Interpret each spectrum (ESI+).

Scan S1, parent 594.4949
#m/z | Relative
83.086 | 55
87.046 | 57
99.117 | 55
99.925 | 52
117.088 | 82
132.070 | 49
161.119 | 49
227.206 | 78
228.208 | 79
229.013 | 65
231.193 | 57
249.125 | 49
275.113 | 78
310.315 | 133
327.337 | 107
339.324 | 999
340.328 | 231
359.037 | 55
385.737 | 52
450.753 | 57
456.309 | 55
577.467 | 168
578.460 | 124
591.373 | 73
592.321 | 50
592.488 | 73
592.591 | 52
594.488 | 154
Tentative composition C32H68NO8+. A better scan would help confirm this. Much of the strong signal is not assigned to this ion. tR 521 s.

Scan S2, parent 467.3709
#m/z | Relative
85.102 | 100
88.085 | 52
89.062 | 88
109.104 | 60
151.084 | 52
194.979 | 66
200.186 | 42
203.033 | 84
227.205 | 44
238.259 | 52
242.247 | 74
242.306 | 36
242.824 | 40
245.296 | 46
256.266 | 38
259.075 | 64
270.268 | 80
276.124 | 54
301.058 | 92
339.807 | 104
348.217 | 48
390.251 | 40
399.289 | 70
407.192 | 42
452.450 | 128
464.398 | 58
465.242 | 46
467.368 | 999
Tentative composition C26H52NaO5+. Another ion of the same compound would help confirm this. tR 523 s.

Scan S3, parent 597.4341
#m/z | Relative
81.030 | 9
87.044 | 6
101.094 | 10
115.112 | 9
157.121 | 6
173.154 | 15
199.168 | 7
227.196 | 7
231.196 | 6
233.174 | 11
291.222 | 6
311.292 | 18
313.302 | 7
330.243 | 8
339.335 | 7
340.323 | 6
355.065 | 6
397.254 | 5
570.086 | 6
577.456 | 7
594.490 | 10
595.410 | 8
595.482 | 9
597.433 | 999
Tentative composition C32H62NaO8+. Another ion of the same compound would help confirm this. tR 523 s.

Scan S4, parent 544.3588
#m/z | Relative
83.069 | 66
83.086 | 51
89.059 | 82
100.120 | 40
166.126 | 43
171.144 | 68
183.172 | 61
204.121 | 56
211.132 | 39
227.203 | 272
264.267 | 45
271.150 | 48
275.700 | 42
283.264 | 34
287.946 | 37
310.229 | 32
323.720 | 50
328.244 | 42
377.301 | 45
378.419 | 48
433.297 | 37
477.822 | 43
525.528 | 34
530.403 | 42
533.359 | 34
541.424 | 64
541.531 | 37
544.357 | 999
Fragments with one fitting formula: 89.059 C4H9O2+, 83.086 C6H11+. Commonly read as 89.059 (polyethylene glycol unit), though other structures fit. tR 523 s.

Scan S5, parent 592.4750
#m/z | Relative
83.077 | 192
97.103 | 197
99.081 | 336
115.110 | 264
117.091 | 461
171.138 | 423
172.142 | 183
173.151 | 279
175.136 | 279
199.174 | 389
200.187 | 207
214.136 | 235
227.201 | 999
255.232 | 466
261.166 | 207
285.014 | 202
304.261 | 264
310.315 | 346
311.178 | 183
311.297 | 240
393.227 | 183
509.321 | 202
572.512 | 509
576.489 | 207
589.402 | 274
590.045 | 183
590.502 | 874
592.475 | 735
Tentative composition C32H66NO8+. A better scan would help confirm this. tR 525 s.

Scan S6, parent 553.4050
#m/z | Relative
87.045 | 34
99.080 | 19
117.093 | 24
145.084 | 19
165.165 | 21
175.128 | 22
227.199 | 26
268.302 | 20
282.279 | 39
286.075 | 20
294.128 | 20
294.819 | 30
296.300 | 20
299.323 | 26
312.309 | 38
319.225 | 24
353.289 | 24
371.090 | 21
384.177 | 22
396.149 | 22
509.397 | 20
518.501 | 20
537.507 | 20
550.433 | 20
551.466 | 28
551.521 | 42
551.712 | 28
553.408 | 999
Tentative composition C30H58NaO7+. Another ion of the same compound would help confirm this. tR 528 s.

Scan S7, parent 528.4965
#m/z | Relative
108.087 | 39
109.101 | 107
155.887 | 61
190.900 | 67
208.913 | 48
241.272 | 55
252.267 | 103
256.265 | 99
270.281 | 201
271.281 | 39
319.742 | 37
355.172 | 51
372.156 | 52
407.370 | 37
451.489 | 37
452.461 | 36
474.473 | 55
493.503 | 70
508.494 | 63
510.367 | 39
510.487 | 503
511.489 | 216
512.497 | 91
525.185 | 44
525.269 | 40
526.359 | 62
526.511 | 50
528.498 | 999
Tentative composition C32H66NO4+. tR 533 s.

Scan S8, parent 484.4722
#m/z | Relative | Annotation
81.069 | 53 | C6H9+
123.010 | 67 | 
166.938 | 67 | 
203.163 | 63 | C11H23O3+
228.232 | 51 | C14H30NO+
240.270 | 146 | 
242.246 | 195 | C15H32NO+
243.260 | 77 | 
252.271 | 99 | 
255.236 | 59 | 
256.265 | 124 | C16H34NO+
270.274 | 207 | 
271.283 | 59 | 
274.253 | 63 | 
274.268 | 67 | 
282.272 | 69 | 
284.294 | 89 | C18H38NO+
288.242 | 63 | 
395.198 | 102 | 
459.817 | 53 | 
466.462 | 952 | C30H60NO2+
467.369 | 91 | 
467.469 | 359 | 
481.442 | 73 | 
481.556 | 83 | 
482.295 | 75 | 
482.385 | 61 | 
484.470 | 999 | C30H62NO3+ (precursor)
C30H62NO3+; most likely C30H61NO3 as [M+H]+. No structure assigned. Class: Sphingolipids. Confidence 0.98. tR 534 s.

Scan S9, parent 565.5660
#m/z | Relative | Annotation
117.093 | 17 | 
281.294 | 129 | C18H37N2+
282.280 | 646 | C18H36NO+
283.284 | 172 | 
299.305 | 171 | C18H39N2O+
300.302 | 21 | 
309.327 | 143 | C20H41N2+
310.311 | 745 | C20H40NO+
311.315 | 145 | 
312.318 | 28 | 
327.339 | 161 | 
328.345 | 65 | 
562.341 | 19 | 
565.569 | 999 | C36H73N2O2+ (precursor)
[M+H]+ of C36H72N2O2; probably N-[2-(hexadecanoylamino)ethyl]octadecanamide, CCCCCCCCCCCCCCCCCC(=O)NCCNC(=O)CCCCCCCCCCCCCCC or a near isomer. Class: Fatty Acyls. A better scan would help confirm this. Confidence 0.74. tR 535 s.
Possible structures for C36H72N2O2 [M+H]+ (probability): N-[2-(hexadecanoylamino)ethyl]octadecanamide, CCCCCCCCCCCCCCCCCC(=O)NCCNC(=O)CCCCCCCCCCCCCCC (0.74); something else (0.26)

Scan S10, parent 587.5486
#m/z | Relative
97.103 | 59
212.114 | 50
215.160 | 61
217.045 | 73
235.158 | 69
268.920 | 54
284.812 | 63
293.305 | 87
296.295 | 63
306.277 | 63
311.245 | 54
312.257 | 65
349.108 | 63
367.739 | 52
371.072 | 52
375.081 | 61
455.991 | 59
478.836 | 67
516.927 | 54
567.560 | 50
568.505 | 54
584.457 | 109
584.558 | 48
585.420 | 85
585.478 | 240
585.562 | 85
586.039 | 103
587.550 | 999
Tentative composition C36H72N2NaO2+. Another ion of the same compound would help confirm this. tR 536 s.

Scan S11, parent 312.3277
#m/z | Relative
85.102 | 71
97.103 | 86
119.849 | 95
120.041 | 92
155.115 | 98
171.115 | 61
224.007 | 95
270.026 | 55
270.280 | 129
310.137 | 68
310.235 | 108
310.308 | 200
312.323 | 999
Tentative composition C20H42NO+. A better scan would help confirm this. tR 536 s.

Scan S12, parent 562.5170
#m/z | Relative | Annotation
124.088 | 24 | 
140.986 | 20 | 
215.149 | 37 | 
281.292 | 91 | 
282.279 | 766 | C18H36NO+
283.282 | 45 | 
299.302 | 100 | 
309.326 | 94 | 
310.311 | 999 | C20H40NO+
311.314 | 184 | 
327.340 | 81 | 
559.379 | 59 | 
559.528 | 23 | 
560.383 | 32 | 
562.514 | 24 | C36H68NO3+ (precursor)
C36H68NO3+; most likely C36H67NO3 as [M+H]+. No structure assigned. A better scan would help confirm this. Confidence 0.76. tR 539 s.
Possible structures for C36H67NO3 [M+H]+ (probability): 2-(hexadecanoylamino)ethyl (9Z,12Z)-octadeca-9,12-dienoate, CCCCCC=CCC=CCCCCCCCC(=O)OCCNC(=O)CCCCCCCCCCCCCCC (0.17); something else (0.83)

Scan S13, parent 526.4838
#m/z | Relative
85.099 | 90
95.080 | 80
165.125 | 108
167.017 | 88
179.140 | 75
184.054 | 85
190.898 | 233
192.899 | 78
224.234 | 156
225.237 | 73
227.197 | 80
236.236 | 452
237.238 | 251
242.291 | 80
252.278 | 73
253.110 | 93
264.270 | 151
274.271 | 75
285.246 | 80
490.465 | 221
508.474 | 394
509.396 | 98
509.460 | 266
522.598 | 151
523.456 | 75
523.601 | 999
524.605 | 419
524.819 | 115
Tentative composition C32H64NO4+. Much of the strong signal is not assigned to this ion. tR 539 s.

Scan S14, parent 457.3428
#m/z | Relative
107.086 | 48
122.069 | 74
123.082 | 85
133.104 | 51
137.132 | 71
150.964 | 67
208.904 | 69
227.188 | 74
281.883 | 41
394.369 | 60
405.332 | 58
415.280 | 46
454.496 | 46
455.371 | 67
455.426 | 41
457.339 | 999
Tentative composition C28H45N2O3+. A better scan would help confirm this. tR 542 s.

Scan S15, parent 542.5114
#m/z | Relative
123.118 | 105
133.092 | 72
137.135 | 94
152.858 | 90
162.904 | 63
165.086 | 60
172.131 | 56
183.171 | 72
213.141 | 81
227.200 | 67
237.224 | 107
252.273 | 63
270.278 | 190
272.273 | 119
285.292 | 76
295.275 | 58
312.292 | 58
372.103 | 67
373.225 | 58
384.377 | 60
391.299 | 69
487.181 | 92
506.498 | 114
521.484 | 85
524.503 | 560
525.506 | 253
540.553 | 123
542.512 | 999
The ion is C33H68NO4+. A better scan would help confirm this. tR 542 s.

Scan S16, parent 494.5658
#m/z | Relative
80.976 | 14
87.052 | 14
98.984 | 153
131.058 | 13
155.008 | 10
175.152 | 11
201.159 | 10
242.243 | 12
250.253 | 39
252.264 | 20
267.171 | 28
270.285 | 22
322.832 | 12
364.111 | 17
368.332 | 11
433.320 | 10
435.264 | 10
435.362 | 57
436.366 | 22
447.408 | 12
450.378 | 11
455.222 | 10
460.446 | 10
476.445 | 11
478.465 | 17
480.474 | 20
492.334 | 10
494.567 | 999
Tentative composition C34H72N+. tR 545 s.

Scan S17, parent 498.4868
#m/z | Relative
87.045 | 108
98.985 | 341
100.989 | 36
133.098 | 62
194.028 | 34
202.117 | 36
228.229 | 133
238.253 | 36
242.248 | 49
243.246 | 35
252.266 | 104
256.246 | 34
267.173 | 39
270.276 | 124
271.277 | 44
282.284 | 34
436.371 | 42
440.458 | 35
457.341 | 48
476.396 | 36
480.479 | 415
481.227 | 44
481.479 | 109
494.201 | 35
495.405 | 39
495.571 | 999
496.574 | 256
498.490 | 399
The ion is C31H64NO3+. Much of the strong signal is not assigned to this ion. tR 547 s.

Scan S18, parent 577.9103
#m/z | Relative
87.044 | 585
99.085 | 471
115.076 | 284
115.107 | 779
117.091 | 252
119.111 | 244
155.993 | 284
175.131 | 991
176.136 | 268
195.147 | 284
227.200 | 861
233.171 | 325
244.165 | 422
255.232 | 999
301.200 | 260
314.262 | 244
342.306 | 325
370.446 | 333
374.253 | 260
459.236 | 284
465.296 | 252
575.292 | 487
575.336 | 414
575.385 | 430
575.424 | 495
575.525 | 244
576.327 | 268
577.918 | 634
Fragments with one fitting formula: 117.091 C6H13O2+, 115.076 C6H11O2+, 87.044 C4H7O2+. tR 548 s.

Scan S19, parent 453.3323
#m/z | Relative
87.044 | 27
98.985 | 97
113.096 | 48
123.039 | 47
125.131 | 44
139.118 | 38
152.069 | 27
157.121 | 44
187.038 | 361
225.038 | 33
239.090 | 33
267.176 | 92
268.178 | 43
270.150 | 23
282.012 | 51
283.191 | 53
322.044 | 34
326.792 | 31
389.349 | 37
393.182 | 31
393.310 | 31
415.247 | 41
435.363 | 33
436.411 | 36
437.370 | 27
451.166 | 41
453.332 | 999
Tentative composition C23H50O6P+. A better scan would help confirm this. tR 548 s.

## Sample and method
Sample origin: Homo sapiens
MS platform: maXis
Study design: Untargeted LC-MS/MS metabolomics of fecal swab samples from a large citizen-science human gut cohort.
Material: feces
Clinical group: unhealthy (not otherwise specified)
Extract: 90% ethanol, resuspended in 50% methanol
Dataset: AmericanGut3K dataset
Tags: Fecal
